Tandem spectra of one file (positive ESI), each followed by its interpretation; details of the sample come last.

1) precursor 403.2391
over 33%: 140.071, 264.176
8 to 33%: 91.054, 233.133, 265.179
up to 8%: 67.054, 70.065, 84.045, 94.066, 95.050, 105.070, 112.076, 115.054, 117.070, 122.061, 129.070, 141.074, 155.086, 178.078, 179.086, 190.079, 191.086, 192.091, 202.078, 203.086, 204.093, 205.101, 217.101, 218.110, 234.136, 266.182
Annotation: Ranked ion formulas (unconfirmed): C26H31N2O2+ 0.72. If right, neutral C26H30N2O2, [M+H]+. Under C26H31N2O2+: assigned ions: 264.176 C19H22N+, 233.133 C18H17+, 203.086 C16H11+, 191.086 C15H11+, 140.071 C7H10NO2+, 117.070 C9H9+, 105.070 C8H9+, 91.054 C7H7+. It comes off at 11.1 min.

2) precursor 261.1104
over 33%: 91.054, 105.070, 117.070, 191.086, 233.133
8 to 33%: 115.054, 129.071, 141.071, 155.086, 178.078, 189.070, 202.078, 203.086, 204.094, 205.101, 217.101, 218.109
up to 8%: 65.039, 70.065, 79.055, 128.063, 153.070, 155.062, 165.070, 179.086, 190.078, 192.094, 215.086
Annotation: Small ions: 155.062 C10H7N2+, 117.070 C9H9+, 115.054 C9H7+, 105.070 C8H9+, 91.054 C7H7+, 79.055 C6H7+, 70.065 C4H8N+. It comes off at 11.3 min.

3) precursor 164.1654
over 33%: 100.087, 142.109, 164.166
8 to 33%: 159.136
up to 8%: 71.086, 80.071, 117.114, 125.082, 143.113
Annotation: No annotation. It comes off at 11.5 min.

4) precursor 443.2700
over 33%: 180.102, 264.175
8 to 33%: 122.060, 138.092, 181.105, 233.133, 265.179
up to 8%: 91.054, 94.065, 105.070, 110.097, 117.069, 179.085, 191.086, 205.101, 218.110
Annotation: Small ions: 122.060 C7H8NO+, 110.097 C7H12N+, 105.070 C8H9+, 91.054 C7H7+. Ranked ion formulas (unconfirmed): C21H39N4O4S+ 0.19. It comes off at 11.8 min.

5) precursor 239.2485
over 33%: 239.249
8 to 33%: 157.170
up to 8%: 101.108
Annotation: Likely formula C15H30N2 ([M+H]+, ion C15H31N2+). Likely class: Organonitrogen compounds. It comes off at 11.8 min.
Ranked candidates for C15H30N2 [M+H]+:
  CCCCN(C=NC1CCCCC1)CCCC (in silico): 18%
  something else: 82%
Fragment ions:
  101.108: C5H13N2+
  157.170: C9H21N2+ (loss of C6H10)
  239.249: precursor

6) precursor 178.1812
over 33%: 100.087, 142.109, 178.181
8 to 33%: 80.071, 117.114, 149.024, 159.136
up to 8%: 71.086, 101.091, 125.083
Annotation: No annotation. It comes off at 12.6 min.

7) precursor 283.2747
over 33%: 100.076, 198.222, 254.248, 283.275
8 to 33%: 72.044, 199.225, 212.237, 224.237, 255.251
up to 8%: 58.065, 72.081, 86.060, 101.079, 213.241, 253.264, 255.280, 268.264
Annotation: Tentative composition C17H35N2O+. It comes off at 13.0 min.
Ranked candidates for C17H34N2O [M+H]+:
  1-dodecyl-1,4-diazepan-2-one, CCCCCCCCCCCCN1CCCNCC1=O: 17%
  something else: 83%
Fragment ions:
  58.065: C3H8N+
  72.044: C3H6NO+
  86.060: C4H8NO+
  100.076: C5H10NO+
  198.222: C13H28N+ (loss of C4H7NO)
  212.237: C14H30N+ (loss of C3H5NO)
  224.237: C15H30N+ (loss of C2H5NO)
  254.248: C16H32NO+ (loss of CH3N)
  255.280: C16H35N2+ (loss of CO)
  283.275: precursor

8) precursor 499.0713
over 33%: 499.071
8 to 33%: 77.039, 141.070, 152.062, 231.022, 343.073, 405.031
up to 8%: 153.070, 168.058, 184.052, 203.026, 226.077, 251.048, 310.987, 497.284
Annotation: Small ions: 141.070 C11H9+, 77.039 C6H5+. It comes off at 13.5 min.

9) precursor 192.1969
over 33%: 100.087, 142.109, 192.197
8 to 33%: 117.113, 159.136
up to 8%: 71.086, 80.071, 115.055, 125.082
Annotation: Not annotated. It comes off at 13.6 min.

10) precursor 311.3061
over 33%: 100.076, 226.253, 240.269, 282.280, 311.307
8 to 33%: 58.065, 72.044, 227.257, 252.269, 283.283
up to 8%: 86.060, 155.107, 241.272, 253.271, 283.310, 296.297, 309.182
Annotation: Likely formula C19H38N2O ([M+H]+, ion C19H39N2O+). It comes off at 14.4 min.
Fragment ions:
  58.065: C3H8N+
  72.044: C3H6NO+
  86.060: C4H8NO+
  100.076: C5H10NO+
  226.253: C15H32N+ (loss of C4H7NO)
  240.269: C16H34N+ (loss of C3H5NO)
  252.269: C17H34N+ (loss of C2H5NO)
  282.280: C18H36NO+ (loss of CH3N)
  311.307: precursor

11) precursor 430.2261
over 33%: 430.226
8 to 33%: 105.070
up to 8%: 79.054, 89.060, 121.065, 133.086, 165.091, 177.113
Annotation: Ranked ion formulas (unconfirmed): C21H36NO6S+ 0.74. If right, neutral C21H35NO6S, [M+H]+. Under C21H36NO6S+: peaks explained: 165.091 C10H13O2+, 121.065 C8H9O+, 105.070 C8H9+, 79.054 C6H7+. It comes off at 14.5 min.

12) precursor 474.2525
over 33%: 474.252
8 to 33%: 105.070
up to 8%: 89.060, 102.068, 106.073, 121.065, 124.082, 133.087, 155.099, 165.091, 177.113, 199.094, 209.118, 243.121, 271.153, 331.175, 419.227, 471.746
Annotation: Small ions: 133.087 C6H13O3+, 121.065 C8H9O+, 105.070 C8H9+, 89.060 C4H9O2+. It comes off at 14.6 min.

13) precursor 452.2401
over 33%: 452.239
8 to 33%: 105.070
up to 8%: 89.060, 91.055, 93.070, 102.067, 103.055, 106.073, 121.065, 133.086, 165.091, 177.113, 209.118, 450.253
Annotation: Small ions: 133.086 C6H13O3+, 105.070 C8H9+, 93.070 C7H9+, 91.055 C7H7+, 89.060 C4H9O2+. Ranked ion formulas (unconfirmed): C22H34N3O7+ 0.45. It comes off at 14.6 min.

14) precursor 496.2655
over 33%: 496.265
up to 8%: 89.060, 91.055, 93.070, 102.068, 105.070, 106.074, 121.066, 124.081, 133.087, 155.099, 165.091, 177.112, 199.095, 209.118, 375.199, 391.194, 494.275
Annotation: Small ions: 133.087 C6H13O3+, 121.066 C8H9O+, 105.070 C8H9+, 93.070 C7H9+, 91.055 C7H7+, 89.060 C4H9O2+. It comes off at 14.6 min.

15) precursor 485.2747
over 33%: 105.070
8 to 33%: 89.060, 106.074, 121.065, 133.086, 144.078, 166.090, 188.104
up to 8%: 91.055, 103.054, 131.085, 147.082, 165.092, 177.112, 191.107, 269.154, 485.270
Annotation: Small ions: 133.086 C6H13O3+, 121.065 C8H9O+, 105.070 C8H9+, 89.060 C4H9O2+. It comes off at 14.6 min.

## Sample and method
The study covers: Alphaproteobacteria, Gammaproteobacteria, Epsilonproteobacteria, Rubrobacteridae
Mass spectrometer: maXis
Study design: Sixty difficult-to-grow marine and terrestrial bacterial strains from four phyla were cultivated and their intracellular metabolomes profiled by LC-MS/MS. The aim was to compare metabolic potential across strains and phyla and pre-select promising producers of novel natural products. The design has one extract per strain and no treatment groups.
Extract: acetone extract of biomass
Method: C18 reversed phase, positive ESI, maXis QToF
Material: bacterial cells
Data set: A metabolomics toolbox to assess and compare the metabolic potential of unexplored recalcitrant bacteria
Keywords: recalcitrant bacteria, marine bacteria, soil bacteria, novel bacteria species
